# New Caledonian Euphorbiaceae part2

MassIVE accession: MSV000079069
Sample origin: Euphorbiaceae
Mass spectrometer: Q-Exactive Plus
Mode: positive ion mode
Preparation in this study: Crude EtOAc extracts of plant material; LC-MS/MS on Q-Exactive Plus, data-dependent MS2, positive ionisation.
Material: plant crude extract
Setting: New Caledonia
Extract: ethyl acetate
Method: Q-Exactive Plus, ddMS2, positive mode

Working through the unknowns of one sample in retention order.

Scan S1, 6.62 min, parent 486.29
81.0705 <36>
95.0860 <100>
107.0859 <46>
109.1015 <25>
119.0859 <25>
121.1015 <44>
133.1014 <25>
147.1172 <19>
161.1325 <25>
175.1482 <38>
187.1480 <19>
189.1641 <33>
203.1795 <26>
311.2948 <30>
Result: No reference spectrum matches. No confident formula. By mass alone: 161.1325 C12H17+, 147.1172 C11H15+, 119.0859 C9H11+, 109.1015 C8H13+, 107.0859 C8H11+, 95.0860 C7H11+, 81.0705 C6H9+.

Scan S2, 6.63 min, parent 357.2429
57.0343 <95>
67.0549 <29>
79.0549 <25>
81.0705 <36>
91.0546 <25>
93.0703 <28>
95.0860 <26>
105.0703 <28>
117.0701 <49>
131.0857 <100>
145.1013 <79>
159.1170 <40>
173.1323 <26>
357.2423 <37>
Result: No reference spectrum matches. No confident formula. By mass alone: 173.1323 C13H17+, 159.1170 C12H15+, 145.1013 C11H13+, 131.0857 C10H11+, 117.0701 C9H9+, 105.0703 C8H9+, 95.0860 C7H11+, 93.0703 C7H9+, 91.0546 C7H7+, 81.0705 C6H9+, 79.0549 C6H7+. Possible markers: 91.0546 (benzyl or tropylium).

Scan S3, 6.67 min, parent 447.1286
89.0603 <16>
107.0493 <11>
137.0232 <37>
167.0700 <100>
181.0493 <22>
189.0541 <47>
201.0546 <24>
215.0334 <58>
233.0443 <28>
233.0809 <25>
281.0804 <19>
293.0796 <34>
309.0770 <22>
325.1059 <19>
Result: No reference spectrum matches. No confident formula. By mass alone: 137.0232 C7H5O3+, 107.0493 C7H7O+, 89.0603 C4H9O2+. Possible markers: 89.0603 (polyethylene glycol unit).

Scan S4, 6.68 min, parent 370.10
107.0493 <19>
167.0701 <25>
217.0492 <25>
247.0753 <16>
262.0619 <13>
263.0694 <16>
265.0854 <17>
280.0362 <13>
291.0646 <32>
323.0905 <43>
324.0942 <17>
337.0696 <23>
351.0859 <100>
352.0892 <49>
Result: Best ion formula, uncertain: C20H17O7+. The selected precursor is its M+1 isotope peak.

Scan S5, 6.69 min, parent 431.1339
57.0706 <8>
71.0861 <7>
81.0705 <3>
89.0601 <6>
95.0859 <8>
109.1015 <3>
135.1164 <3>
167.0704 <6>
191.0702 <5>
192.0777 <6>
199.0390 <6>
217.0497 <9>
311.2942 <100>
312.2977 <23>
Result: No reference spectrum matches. No confident formula. By mass alone: 95.0859 C7H11+, 89.0601 C4H9O2+, 71.0861 C5H11+.

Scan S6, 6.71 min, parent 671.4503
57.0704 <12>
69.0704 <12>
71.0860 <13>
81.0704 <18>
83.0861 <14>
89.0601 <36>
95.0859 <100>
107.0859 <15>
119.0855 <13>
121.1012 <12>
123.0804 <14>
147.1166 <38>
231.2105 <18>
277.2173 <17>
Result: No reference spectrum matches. No confident formula. By mass alone: 147.1166 C11H15+, 123.0804 C8H11O+, 119.0855 C9H11+, 107.0859 C8H11+, 95.0859 C7H11+, 89.0601 C4H9O2+, 83.0861 C6H11+, 81.0704 C6H9+, 71.0860 C5H11+, 69.0704 C5H9+, 57.0704 C4H9+. Possible markers: 89.0601 (polyethylene glycol unit).

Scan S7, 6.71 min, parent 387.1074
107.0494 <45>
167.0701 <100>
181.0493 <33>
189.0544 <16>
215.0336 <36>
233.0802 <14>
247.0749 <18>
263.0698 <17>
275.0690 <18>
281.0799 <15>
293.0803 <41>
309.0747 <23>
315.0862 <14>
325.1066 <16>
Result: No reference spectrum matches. No confident formula. By mass alone: 107.0494 C7H7O+.

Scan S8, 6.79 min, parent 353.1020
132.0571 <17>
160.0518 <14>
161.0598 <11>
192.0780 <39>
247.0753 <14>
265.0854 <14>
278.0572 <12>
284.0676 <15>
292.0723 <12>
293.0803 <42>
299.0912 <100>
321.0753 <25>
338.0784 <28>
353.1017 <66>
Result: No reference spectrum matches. No confident formula.

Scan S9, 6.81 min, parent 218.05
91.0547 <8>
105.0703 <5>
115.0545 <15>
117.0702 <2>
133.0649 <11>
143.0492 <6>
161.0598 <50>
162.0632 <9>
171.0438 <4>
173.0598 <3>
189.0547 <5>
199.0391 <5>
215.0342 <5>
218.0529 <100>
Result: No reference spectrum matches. No confident formula. By mass alone: 115.0545 C9H7+, 91.0547 C7H7+. Possible markers: 91.0547 (benzyl or tropylium).

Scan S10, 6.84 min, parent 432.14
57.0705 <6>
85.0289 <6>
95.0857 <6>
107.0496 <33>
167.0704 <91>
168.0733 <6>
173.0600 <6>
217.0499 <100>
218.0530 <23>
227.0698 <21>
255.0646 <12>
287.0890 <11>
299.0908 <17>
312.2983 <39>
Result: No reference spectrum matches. No confident formula. By mass alone: 107.0496 C7H7O+, 95.0857 C7H11+, 85.0289 C4H5O2+.

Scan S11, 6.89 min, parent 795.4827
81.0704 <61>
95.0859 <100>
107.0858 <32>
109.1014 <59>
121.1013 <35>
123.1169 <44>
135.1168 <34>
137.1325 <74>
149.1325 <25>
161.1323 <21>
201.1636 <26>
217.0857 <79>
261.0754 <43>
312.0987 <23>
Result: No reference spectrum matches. No confident formula. By mass alone: 161.1323 C12H17+, 149.1325 C11H17+, 137.1325 C10H17+, 123.1169 C9H15+, 109.1014 C8H13+, 107.0858 C8H11+, 95.0859 C7H11+, 81.0704 C6H9+.

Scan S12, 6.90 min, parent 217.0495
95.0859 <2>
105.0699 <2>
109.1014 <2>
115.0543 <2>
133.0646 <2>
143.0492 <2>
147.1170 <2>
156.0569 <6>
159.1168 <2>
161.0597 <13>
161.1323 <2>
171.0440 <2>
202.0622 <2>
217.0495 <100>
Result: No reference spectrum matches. No confident formula. By mass alone: 115.0543 C9H7+.

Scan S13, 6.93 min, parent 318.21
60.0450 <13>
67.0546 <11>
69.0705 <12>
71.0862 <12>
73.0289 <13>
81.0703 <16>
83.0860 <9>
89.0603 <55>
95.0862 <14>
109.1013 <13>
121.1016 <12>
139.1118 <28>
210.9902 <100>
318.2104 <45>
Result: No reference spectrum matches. No confident formula. By mass alone: 139.1118 C9H15O+, 109.1013 C8H13+, 89.0603 C4H9O2+, 83.0860 C6H11+, 81.0703 C6H9+, 73.0289 C3H5O2+, 71.0862 C5H11+, 69.0705 C5H9+, 67.0546 C5H7+. Possible markers: 89.0603 (polyethylene glycol unit).

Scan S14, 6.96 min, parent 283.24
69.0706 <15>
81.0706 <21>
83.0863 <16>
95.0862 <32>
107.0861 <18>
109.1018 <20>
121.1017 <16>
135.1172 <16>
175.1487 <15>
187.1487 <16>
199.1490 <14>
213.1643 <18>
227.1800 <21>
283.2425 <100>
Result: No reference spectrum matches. No confident formula. By mass alone: 109.1018 C8H13+, 107.0861 C8H11+, 95.0862 C7H11+.

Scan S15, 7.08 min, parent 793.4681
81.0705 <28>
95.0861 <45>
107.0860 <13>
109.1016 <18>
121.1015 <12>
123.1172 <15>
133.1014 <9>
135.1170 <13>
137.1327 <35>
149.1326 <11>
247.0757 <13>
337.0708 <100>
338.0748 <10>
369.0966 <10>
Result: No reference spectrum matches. No confident formula. By mass alone: 149.1326 C11H17+, 137.1327 C10H17+, 123.1172 C9H15+, 109.1016 C8H13+, 107.0860 C8H11+, 95.0861 C7H11+, 81.0705 C6H9+.
